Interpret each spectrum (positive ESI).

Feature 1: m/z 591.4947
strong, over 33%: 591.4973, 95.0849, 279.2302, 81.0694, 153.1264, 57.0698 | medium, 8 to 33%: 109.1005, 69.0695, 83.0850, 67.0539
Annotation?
Best ion formula, uncertain: C37H67O5+. tR 797 s.
Assigned peaks: 57.0698: C4H9+; 67.0539: C5H7+; 69.0695: C5H9+; 81.0694: C6H9+; 83.0850: C6H11+; 95.0849: C7H11+; 109.1005: C8H13+; 153.1264: C10H17O+; 279.2302: C18H31O2+; 591.4973: precursor

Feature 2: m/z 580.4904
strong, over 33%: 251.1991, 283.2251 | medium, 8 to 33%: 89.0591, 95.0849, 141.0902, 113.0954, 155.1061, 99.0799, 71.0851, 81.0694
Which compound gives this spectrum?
Best ion formula, uncertain: C35H66NO5+. tR 773 s.
Assigned peaks: 71.0851: C5H11+; 81.0694: C6H9+; 95.0849: C7H11+; 99.0799: C6H11O+; 113.0954: C7H13O+; 141.0902: C8H13O2+; 155.1061: C9H15O2+; 251.1991: C16H27O2+; 283.2251: C17H31O3+

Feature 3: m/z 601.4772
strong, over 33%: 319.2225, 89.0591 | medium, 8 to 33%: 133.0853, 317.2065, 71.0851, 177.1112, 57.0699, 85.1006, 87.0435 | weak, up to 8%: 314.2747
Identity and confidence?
Small ions: 133.0853 C6H13O3+, 89.0591 C4H9O2+, 87.0435 C4H7O2+, 85.1006 C6H13+, 71.0851 C5H11+, 57.0699 C4H9+. Often a marker: 133.0853 (polyethylene glycol unit), 89.0591 (polyethylene glycol unit); isomers are possible. tR 796 s.

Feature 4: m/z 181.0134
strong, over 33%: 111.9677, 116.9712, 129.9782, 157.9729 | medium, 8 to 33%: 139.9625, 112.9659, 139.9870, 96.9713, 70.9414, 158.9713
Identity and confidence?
Likely inorganic or metal-containing ion. tR 871 s.

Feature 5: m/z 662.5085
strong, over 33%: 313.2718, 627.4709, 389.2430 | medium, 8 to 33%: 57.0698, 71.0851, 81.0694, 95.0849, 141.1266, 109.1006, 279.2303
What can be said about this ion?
Candidate ion formulas, none certain: C36H73NO7P+ (score 0.87, explains 100%). Top candidate: [M+H]+ of C36H72NO7P. If C36H73NO7P+: fragments: 627.4709 C36H68O6P+, 389.2430 C20H38O5P+, 313.2718 C19H37O3+, 279.2303 C18H31O2+, 141.1266 C9H17O+, 109.1006 C8H13+, 95.0849 C7H11+, 81.0694 C6H9+, 71.0851 C5H11+, 57.0698 C4H9+. Losses from the precursor: H2O + NH3 to 627.4709. tR 794 s.

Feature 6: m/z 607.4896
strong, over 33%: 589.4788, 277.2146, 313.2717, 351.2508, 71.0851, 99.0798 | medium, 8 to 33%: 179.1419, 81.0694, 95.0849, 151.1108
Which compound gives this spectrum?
Best ion formula, uncertain: C37H67O6+. tR 777 s.
Assigned peaks: 71.0851: C5H11+; 81.0694: C6H9+; 95.0849: C7H11+; 99.0798: C6H11O+; 151.1108: C10H15O+; 179.1419: C12H19O+; 277.2146: C18H29O2+; 313.2717: C19H37O3+; 351.2508: C21H35O4+; 589.4788: C37H65O5+ loss of H2O

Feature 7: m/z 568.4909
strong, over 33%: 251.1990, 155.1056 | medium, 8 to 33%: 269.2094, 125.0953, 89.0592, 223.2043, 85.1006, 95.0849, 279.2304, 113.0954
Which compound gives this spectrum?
Best ion formula, uncertain: C34H66NO5+. tR 766 s.
Assigned peaks: 85.1006: C6H13+; 95.0849: C7H11+; 113.0954: C7H13O+; 125.0953: C8H13O+; 155.1056: C9H15O2+; 223.2043: C15H27O+; 251.1990: C16H27O2+; 269.2094: C16H29O3+; 279.2304: C18H31O2+

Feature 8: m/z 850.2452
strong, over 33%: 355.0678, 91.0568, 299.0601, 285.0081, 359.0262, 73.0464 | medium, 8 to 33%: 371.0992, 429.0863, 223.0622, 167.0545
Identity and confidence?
Likely siloxane background ion. tR 791 s.

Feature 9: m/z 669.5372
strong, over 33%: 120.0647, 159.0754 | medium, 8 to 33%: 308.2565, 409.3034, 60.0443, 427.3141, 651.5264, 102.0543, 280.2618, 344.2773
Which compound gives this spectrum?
[M+H]+ of C38H72N2O7; a weak lead is CC(C)CCCCCCCCCCCC(=O)OC(CCCCCCCCCCCC(C)C)CC(=O)NCC(=O)NC(C(=O)O)C(C)O or something close to it. Likely class: Carboxylic acids and derivatives. tR 830 s.
Assigned peaks: 60.0443: C2H6NO+; 102.0543: C4H8NO2+; 120.0647: C4H10NO3+; 159.0754: C6H11N2O3+; 280.2618: C18H34NO+; 308.2565: C19H34NO2+; 344.2773: C19H38NO4+; 409.3034: C23H41N2O4+; 427.3141: C23H43N2O5+; 651.5264: C38H71N2O6+ loss of H2O
Possible structures for C38H72N2O7 [M+H]+ (probability): CC(C)CCCCCCCCCCCC(=O)OC(CCCCCCCCCCCC(C)C)CC(=O)NCC(=O)NC(C(=O)O)C(C)O 0.16; none of these 0.84

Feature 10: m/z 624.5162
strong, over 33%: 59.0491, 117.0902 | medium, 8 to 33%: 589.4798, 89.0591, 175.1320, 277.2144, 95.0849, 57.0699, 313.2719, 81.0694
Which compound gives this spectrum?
Best ion formula, uncertain: C37H70NO6+. tR 780 s.
Assigned peaks: 57.0699: C4H9+; 59.0491: C3H7O+; 81.0694: C6H9+; 95.0849: C7H11+; 117.0902: C6H13O2+; 175.1320: C9H19O3+; 277.2144: C18H29O2+; 313.2719: C19H37O3+; 589.4798: C37H65O5+ loss of H2O + NH3

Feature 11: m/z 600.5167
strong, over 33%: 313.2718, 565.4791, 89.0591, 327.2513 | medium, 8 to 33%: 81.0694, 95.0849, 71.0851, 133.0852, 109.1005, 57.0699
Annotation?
Best ion formula, uncertain: C35H70NO6+. tR 774 s.
Assigned peaks: 57.0699: C4H9+; 71.0851: C5H11+; 81.0694: C6H9+; 95.0849: C7H11+; 109.1005: C8H13+; 313.2718: C19H37O3+; 327.2513: C19H35O4+; 565.4791: C35H65O5+ loss of H2O + NH3

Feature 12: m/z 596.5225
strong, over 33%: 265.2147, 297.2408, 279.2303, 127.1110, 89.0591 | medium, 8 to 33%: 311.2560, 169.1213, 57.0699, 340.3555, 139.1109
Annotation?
Best ion formula, uncertain: C36H70NO5+. The call may need more than this one scan. tR 822 s.
Assigned peaks: 57.0699: C4H9+; 127.1110: C8H15O+; 139.1109: C9H15O+; 169.1213: C10H17O2+; 265.2147: C17H29O2+; 279.2303: C18H31O2+; 297.2408: C18H33O3+; 311.2560: C19H35O3+; 340.3555: C22H46NO+

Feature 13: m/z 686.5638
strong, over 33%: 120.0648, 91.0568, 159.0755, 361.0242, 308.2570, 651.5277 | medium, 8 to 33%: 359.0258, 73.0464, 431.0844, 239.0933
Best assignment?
Ion C38H76N3O7+, likely [M+NH4]+ of C38H72N2O7; structure open. Likely class: Carboxylic acids and derivatives. tR 831 s.
Assigned peaks: 120.0648: C4H10NO3+; 159.0755: C6H11N2O3+; 239.0933: C15H13NO2+•; 308.2570: C19H34NO2+; 651.5277: C38H71N2O6+ loss of H2O + NH3
Possible structures for C38H72N2O7 [M+NH4]+ (probability): CC(C)CCCCCCCCCCCC(=O)OC(CCCCCCCCCCCC(C)C)CC(=O)NCC(=O)NC(C(=O)O)C(C)O 0.15; none of these 0.85

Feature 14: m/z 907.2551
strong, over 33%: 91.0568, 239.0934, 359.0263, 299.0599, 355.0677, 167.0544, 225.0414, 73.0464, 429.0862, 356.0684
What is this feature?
Likely siloxane background ion. tR 865 s.

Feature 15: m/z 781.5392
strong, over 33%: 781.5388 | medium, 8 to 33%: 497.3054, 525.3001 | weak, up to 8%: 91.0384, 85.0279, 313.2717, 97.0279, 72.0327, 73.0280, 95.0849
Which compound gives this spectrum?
Small ions: 97.0279 C5H5O2+, 95.0849 C7H11+, 91.0384 C3H7O3+, 85.0279 C4H5O2+, 73.0280 C3H5O2+. tR 783 s.

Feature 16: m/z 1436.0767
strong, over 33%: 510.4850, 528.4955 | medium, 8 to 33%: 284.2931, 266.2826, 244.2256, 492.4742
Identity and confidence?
[2M+H]+ of C39H75NO10; a weak lead is CCCCCCCCCCCCCCCC(O)C(COC1OC(C(=O)O)C(O)C(O)C1O)NC(=O)C(O)CCCCCCCCCCCCC or something close to it. This ion alone may not settle the call. tR 767 s.
Assigned peaks: 244.2256: C14H30NO2+; 266.2826: C18H36N+; 284.2931: C18H38NO+; 492.4742: C32H62NO2+; 510.4850: C32H64NO3+

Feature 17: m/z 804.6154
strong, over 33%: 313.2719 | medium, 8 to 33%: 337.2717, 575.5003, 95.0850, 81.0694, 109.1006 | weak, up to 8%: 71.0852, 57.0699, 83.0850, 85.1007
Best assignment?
Small ions: 109.1006 C8H13+, 95.0850 C7H11+, 85.1007 C6H13+, 83.0850 C6H11+, 81.0694 C6H9+, 71.0852 C5H11+, 57.0699 C4H9+. tR 821 s.

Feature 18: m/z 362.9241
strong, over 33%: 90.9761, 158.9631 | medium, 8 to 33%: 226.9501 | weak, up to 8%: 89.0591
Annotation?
Likely salt cluster ion: C5H5O10Na6+. tR 814 s.

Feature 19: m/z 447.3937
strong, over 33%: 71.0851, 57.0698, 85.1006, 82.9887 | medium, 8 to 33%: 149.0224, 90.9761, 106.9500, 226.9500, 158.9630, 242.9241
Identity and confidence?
Ion C26H56O3P+, likely [M+H]+ of C26H55O3P; structure open. tR 796 s.
Assigned peaks: 57.0698: C4H9+; 71.0851: C5H11+; 82.9887: H4O3P+; 85.1006: C6H13+
Possible structures for C26H55O3P [M+H]+ (probability): ditridecyl hydrogen phosphite, CCCCCCCCCCCCCOP(O)OCCCCCCCCCCCCC 0.30; bis(11-methyldodecyl) hydrogen phosphite, CC(C)CCCCCCCCCCOP(O)OCCCCCCCCCCC(C)C 0.07; octyl bis(3,5,5-trimethylhexyl) phosphite, CCCCCCCCOP(OCCC(C)CC(C)(C)C)OCCC(C)CC(C)(C)C 0.04; decyl dioctyl phosphite, CCCCCCCCCCOP(OCCCCCCCC)OCCCCCCCC 0.04; CC(C)CCCCCCCOP(OCCCCCC(C)C)OCCCCCC(C)C (in silico) 0.03; none of these 0.52

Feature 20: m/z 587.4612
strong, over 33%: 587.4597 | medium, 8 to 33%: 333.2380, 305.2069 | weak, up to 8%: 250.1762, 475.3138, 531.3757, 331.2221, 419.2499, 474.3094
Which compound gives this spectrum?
Best ion formula, uncertain: C35H64NaO5+. tR 801 s.
Assigned peaks: 305.2069: C17H30NaO3+; 331.2221: C19H32NaO3+; 333.2380: C19H34NaO3+; 587.4597: precursor

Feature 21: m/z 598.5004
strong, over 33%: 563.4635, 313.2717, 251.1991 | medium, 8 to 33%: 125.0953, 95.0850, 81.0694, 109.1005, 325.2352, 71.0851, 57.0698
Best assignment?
Best ion formula, uncertain: C35H68NO6+. tR 767 s.
Assigned peaks: 57.0698: C4H9+; 71.0851: C5H11+; 81.0694: C6H9+; 95.0850: C7H11+; 109.1005: C8H13+; 125.0953: C8H13O+; 251.1991: C16H27O2+; 313.2717: C19H37O3+; 325.2352: C19H33O4+; 563.4635: C35H63O5+ loss of H2O + NH3

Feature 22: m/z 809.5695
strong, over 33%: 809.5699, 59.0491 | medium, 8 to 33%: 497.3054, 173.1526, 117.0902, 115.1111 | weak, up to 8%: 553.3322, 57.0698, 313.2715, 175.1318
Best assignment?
Small ions: 173.1526 C10H21O2+, 117.0902 C6H13O2+, 115.1111 C7H15O+, 59.0491 C3H7O+, 57.0698 C4H9+. tR 815 s.

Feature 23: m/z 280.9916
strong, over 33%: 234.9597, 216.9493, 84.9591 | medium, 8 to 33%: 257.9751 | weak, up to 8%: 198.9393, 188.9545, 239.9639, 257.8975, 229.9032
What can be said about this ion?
Likely inorganic or metal-containing ion. tR 871 s.

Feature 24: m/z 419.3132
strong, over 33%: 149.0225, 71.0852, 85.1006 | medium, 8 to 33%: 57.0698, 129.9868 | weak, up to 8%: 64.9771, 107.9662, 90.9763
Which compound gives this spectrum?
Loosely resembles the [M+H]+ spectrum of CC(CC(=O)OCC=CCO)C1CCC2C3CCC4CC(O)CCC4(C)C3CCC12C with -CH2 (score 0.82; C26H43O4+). Candidate ion formulas, none certain: C26H43O4+ (score 0.88, explains 73%). If C26H43O4+: fragments: 149.0225 C8H5O3+, 85.1006 C6H13+, 71.0852 C5H11+, 57.0698 C4H9+. tR 816 s.

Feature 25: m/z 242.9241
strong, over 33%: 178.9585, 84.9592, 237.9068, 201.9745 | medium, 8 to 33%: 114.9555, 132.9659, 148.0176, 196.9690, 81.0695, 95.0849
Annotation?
Likely inorganic or metal-containing ion. tR 871 s.

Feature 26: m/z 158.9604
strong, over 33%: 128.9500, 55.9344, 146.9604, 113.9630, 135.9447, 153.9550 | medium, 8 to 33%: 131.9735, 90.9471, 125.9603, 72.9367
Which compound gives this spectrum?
Likely inorganic or metal-containing ion. tR 897 s.

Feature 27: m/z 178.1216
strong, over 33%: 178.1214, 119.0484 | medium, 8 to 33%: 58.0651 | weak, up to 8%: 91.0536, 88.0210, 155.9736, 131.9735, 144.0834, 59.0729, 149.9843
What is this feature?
Composition C11H16NO+; not identified further. A better scan would help confirm this. tR 908 s.
Assigned peaks: 58.0651: C3H8N+; 91.0536: C7H7+ loss of C4H9NO; 119.0484: C8H7O+ loss of C3H9N; 178.1214: precursor
Possible structures for C11H16NO [M]+ (probability): trimethyl(phenacyl)azanium, C[N+](C)(C)CC(=O)c1ccccc1 0.20; (3-formylphenyl)methyl-trimethylazanium, C[N+](C)(C)Cc1cccc(C=O)c1 0.16; (2-formylphenyl)methyl-trimethylazanium, C[N+](C)(C)Cc1ccccc1C=O 0.15; (4-formylphenyl)methyl-trimethylazanium, C[N+](C)(C)Cc1ccc(C=O)cc1 0.03; none of these 0.46

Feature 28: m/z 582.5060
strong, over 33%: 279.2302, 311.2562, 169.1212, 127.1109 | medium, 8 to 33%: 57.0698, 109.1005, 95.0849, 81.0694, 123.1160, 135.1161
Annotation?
Best ion formula, uncertain: C35H68NO5+. tR 797 s.
Assigned peaks: 57.0698: C4H9+; 81.0694: C6H9+; 95.0849: C7H11+; 109.1005: C8H13+; 123.1160: C9H15+; 127.1109: C8H15O+; 135.1161: C10H15+; 169.1212: C10H17O2+; 279.2302: C18H31O2+; 311.2562: C19H35O3+

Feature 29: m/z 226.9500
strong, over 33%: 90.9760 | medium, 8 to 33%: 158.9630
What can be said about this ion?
Likely salt cluster ion: C3H3O6Na4+. tR 793 s.

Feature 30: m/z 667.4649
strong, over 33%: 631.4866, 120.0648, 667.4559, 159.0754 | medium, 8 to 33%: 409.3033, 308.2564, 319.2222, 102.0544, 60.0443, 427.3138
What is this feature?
Small ions: 159.0754 C6H11N2O3+, 120.0648 C4H10NO3+, 102.0544 C4H8NO2+, 60.0443 C2H6NO+. tR 801 s.

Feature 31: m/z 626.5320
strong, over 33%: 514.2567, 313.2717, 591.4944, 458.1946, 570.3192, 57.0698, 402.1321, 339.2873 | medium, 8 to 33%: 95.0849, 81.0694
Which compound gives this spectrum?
Composition C37H72NO6+; not identified further. Likely class: Glycerolipids. tR 788 s.
Assigned peaks: 57.0698: C4H9+; 81.0694: C6H9+; 95.0849: C7H11+; 313.2717: C19H37O3+; 339.2873: C21H39O3+; 591.4944: C37H67O5+ loss of H2O + NH3

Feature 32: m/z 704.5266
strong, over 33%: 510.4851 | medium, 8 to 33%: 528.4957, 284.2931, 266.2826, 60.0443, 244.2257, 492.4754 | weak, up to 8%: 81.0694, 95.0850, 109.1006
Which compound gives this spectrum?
[M+H]+ of C38H73NO10; a weak lead is Alpha-Galactouronosylceramide II, CCCCCCCCCCCCCCCC(O)C(COC1OC(C(=O)O)C(O)C(O)C1O)NC(=O)C(O)CCCCCCCCCCCC or something close to it. Likely class: Sphingolipids. tR 770 s.
Assigned peaks: 60.0443: C2H6NO+; 81.0694: C6H9+; 95.0850: C7H11+; 109.1006: C8H13+; 244.2257: C14H30NO2+; 266.2826: C18H36N+; 284.2931: C18H38NO+; 492.4754: C32H62NO2+; 510.4851: C32H64NO3+; 528.4957: C32H66NO4+
Possible structures for C38H73NO10 [M+H]+ (probability): Alpha-Galactouronosylceramide II, CCCCCCCCCCCCCCCC(O)C(COC1OC(C(=O)O)C(O)C(O)C1O)NC(=O)C(O)CCCCCCCCCCCC 0.54; none of these 0.46

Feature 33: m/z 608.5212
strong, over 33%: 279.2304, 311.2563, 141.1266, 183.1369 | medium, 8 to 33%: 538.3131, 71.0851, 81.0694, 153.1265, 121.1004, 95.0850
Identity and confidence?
Ion C37H70NO5+, likely [M+NH4]+ of C37H66O5; structure open. tR 805 s.
Assigned peaks: 71.0851: C5H11+; 81.0694: C6H9+; 95.0850: C7H11+; 121.1004: C9H13+; 141.1266: C9H17O+; 153.1265: C10H17O+; 183.1369: C11H19O2+; 279.2304: C18H31O2+; 311.2563: C19H35O3+

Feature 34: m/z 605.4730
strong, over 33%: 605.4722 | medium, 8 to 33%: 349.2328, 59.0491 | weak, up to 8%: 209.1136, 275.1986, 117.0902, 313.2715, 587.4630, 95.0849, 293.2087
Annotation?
Best ion formula, uncertain: C35H66NaO6+. tR 773 s.
Assigned peaks: 59.0491: C3H7O+; 95.0849: C7H11+; 117.0902: C6H13O2+; 209.1136: C10H18NaO3+; 275.1986: C18H27O2+; 293.2087: C18H29O3+; 313.2715: C19H37O3+; 349.2328: C19H34NaO4+; 605.4722: precursor

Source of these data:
Listed for the study as a whole: environmental samples, Synechococcus
MS platform: Q Exactive Plus
Preparation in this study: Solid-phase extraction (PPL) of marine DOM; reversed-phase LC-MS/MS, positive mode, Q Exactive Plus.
Run details: method: positive mode MS2, Q Exactive Plus; material: algal extract
Data set: DOM Inter-Laboratory-LCMS-2021-Lab030
Tags: DOM, Interlab study
MassIVE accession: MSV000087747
